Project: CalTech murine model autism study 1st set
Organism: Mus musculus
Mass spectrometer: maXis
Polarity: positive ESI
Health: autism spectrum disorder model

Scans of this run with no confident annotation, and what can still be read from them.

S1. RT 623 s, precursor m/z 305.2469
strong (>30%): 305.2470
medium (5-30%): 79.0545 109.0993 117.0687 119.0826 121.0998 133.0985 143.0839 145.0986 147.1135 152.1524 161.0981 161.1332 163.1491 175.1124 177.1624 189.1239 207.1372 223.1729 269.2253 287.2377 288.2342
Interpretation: The ion is C20H33O2+.

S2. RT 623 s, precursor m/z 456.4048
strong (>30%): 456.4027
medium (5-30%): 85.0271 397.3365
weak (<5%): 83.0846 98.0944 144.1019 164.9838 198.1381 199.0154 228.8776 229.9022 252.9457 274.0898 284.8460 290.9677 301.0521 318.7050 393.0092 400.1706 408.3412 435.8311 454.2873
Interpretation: Best ion formula, uncertain: C27H54NO4+.

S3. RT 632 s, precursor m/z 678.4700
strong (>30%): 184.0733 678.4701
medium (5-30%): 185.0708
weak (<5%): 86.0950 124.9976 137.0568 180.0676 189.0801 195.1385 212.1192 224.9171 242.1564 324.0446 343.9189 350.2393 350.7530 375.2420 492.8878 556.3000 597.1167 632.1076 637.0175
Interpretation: The ion is C35H69NO9P+. A better scan would help confirm this.
